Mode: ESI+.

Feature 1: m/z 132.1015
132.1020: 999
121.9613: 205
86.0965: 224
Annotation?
Ion C6H14NO2+, likely [M+H]+ of C6H13NO2; structure open. Class: Carboxylic acids and derivatives. A better scan would help confirm this. (p = 0.78). RT 403 s.
Fragment ions: 86.0965 C5H12N+ (loss of CH2O2) | 132.1020 C6H14NO2+ (precursor)
Ranked candidates for C6H13NO2 [M+H]+: Leucine, CC(C)CC(N)C(=O)O (0.47) | Isoleucine, CCC(C)C(N)C(=O)O (0.05) | something else (0.48)

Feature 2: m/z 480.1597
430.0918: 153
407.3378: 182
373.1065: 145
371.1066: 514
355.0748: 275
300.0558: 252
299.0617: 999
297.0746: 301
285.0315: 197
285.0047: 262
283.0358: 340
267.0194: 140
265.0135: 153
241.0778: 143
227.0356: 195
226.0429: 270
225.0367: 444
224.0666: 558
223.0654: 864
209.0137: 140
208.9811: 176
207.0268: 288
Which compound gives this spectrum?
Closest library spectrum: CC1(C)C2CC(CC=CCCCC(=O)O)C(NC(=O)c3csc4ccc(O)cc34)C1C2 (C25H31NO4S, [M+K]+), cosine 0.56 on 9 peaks; too weak to name it. RT 418 s.

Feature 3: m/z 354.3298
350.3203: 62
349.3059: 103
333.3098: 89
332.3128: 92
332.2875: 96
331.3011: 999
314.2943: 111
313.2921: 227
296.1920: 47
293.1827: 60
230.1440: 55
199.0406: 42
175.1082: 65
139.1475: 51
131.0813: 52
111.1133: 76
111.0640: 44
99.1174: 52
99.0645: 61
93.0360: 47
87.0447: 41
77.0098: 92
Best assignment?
By mass alone: 139.1475 C10H19+, 99.1174 C7H15+. RT 419 s.

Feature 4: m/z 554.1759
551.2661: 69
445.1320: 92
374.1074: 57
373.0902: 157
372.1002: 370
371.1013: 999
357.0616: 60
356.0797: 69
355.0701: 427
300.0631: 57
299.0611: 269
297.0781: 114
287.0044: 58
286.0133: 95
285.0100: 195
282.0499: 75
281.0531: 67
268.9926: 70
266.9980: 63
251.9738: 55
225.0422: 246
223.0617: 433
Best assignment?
Likely siloxane background ion. A better scan would help confirm this. (p = 0.93). RT 452 s.

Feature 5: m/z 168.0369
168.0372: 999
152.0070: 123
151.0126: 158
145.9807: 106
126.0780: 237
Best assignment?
Tentative composition C4H7N3NaO3+. This ion alone may not settle the call. RT 459 s.

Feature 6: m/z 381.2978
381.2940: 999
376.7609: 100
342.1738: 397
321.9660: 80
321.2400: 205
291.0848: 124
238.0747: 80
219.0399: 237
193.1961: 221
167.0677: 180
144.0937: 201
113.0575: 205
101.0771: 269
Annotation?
Ion formula C21H42NaO4+; adduct and structure open. This ion alone may not settle the call. RT 462 s.

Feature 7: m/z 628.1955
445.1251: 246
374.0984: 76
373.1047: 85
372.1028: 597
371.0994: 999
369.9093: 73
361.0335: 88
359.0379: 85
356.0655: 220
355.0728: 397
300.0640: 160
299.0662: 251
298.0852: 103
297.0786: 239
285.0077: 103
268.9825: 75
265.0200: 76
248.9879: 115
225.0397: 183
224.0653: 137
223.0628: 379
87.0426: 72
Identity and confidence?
Likely siloxane background ion. A better scan would help confirm this. (p = 0.93). RT 481 s.

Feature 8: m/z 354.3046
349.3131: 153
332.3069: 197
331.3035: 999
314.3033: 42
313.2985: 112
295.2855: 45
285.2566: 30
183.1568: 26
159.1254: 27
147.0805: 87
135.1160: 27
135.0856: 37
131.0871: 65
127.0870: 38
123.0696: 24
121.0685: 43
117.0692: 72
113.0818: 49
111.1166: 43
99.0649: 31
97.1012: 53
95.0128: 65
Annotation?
By mass alone: 97.1012 C7H13+, 95.0128 C5H3O2+. RT 482 s.

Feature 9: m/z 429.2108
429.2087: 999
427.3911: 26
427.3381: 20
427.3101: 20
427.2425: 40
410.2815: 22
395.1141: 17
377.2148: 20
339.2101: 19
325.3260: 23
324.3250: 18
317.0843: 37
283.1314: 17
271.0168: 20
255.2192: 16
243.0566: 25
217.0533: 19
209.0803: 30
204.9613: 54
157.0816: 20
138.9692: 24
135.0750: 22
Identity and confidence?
Tentative composition C20H38NaO4S2+. This ion alone may not settle the call. RT 484 s.

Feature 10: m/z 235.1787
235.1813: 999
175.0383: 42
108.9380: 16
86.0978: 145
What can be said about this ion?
Ion formula C14H23N2O+; adduct and structure open. A better scan would help confirm this. RT 495 s.

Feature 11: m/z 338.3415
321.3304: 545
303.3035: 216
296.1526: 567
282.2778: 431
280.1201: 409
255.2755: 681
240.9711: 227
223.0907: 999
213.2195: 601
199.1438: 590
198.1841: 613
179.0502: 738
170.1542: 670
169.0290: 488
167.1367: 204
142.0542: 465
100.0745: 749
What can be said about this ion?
Mass differences fit H2O + NH3 to 303.3035, C4H8 to 282.2778. RT 498 s.

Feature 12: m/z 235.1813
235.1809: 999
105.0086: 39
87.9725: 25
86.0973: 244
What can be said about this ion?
Tentative composition C14H23N2O+. (p = 0.58). RT 504 s.
Fragment ions: 86.0973 C5H12N+ | 235.1809 C14H23N2O+ (precursor)

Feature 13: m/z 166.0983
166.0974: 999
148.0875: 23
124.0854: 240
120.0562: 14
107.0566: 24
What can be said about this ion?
Tentative composition C8H12N3O+. RT 521 s.

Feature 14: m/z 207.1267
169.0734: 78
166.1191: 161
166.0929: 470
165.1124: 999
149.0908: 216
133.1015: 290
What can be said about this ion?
By mass alone: 133.1015 C10H13+. RT 523 s.

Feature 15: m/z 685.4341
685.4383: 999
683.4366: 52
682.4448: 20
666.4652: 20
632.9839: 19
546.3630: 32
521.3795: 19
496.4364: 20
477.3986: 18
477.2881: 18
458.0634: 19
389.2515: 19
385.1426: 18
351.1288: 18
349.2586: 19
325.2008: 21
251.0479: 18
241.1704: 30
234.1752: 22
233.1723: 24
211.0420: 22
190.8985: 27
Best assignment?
Tentative composition C42H63NaO4P+. This ion alone may not settle the call. RT 539 s.

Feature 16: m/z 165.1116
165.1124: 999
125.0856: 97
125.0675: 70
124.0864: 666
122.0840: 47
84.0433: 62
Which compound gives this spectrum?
Tentative composition C8H13N4+. (p = 0.90). RT 554 s.
Fragment ions: 124.0864 C6H10N3+ (loss of C2H3N) | 165.1124 C8H13N4+ (precursor)

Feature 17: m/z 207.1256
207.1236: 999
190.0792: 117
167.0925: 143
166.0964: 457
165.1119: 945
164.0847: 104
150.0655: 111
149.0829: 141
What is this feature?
Tentative composition C10H15N4O+. A better scan would help confirm this. RT 560 s.

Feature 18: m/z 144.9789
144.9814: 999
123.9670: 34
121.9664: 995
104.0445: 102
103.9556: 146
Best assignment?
Likely inorganic or metal-containing ion. (p = 0.80). RT 569 s.

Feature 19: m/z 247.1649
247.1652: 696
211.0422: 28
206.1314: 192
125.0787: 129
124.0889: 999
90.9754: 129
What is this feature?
Tentative composition C12H19N6+. A better scan would help confirm this. Some main peaks are unassigned, so the spectrum may be mixed. RT 570 s.

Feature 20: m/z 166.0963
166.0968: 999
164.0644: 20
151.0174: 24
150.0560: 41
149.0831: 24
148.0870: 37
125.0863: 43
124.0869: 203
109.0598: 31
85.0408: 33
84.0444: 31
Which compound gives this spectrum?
Ion C8H12N3O+, likely [M+H]+ of C8H11N3O; structure open. A better scan would help confirm this. (p = 0.85). RT 570 s.
Fragment ions: 84.0444 C4H6NO+ (loss of C4H6N2) | 85.0408 C3H5N2O+ (loss of C5H7N) | 124.0869 C6H10N3+ (loss of C2H2O) | 148.0870 C8H10N3+ (loss of H2O) | 166.0968 C8H12N3O+ (precursor)
Ranked candidates for C8H11N3O [M+H]+: N-(2,5-dimethylpyrimidin-4-yl)acetamide, CC(=O)Nc1nc(C)ncc1C (in silico) (0.06) | CC(=O)Nc1cnc(C)nc1C (in silico) (0.05) | 1-(4,6-dimethyl-1,3,5-triazin-2-yl)propan-2-one, CC(=O)Cc1nc(C)nc(C)n1 (0.03) | something else (0.86)

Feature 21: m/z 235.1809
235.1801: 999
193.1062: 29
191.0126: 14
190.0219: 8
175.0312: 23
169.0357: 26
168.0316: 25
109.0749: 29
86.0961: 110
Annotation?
Ion C14H23N2O+, likely [M+H]+ of C14H22N2O; structure open. Class: Benzene and substituted derivatives. (p = 0.71). RT 581 s.
Fragment ions: 86.0961 C5H12N+ | 109.0749 C6H9N2+ | 235.1801 C14H23N2O+ (precursor)

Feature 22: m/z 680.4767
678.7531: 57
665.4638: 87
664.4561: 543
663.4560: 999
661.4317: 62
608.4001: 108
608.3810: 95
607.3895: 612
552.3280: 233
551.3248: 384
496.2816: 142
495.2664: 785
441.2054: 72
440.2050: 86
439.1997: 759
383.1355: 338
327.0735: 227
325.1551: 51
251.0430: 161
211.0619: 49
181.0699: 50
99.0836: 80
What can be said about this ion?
[M+NH4]+ of C42H63O4P, probably Tris(2,4-di-tert-butylphenyl)phosphate, CC(C)(C)c1ccc(OP(=O)(Oc2ccc(C(C)(C)C)cc2C(C)(C)C)Oc2ccc(C(C)(C)C)cc2C(C)(C)C)c(C(C)(C)C)c1. Class: Organic phosphoric acids and derivatives. (p = 0.82). RT 592 s.
Fragment ions: 325.1551 C17H26O4P+ | 439.1997 C26H32O4P+ | 495.2664 C30H40O4P+ | 551.3248 C34H48O4P+ | 607.3895 C38H56O4P+ (loss of C4H11N) | 608.3810 C37H55NO4P+ (loss of C5H12) | 608.4001 C38H57O4P+• | 663.4560 C42H64O4P+ (loss of NH3) | 664.4561 C42H65O4P+•
Ranked candidates for C42H63O4P [M+NH4]+: Tris(2,4-di-tert-butylphenyl)phosphate, CC(C)(C)c1ccc(OP(=O)(Oc2ccc(C(C)(C)C)cc2C(C)(C)C)Oc2ccc(C(C)(C)C)cc2C(C)(C)C)c(C(C)(C)C)c1 (0.82) | something else (0.18)

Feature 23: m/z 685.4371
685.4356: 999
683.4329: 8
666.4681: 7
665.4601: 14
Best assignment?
Tentative composition C42H63NaO4P+. This ion alone may not settle the call. RT 592 s.

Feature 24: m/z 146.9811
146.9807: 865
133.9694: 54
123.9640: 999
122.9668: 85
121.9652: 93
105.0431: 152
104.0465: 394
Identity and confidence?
Likely inorganic or metal-containing ion. (p = 0.80). RT 598 s.

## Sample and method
Mass spectrometer: maXis
Sample: run type: blank
Data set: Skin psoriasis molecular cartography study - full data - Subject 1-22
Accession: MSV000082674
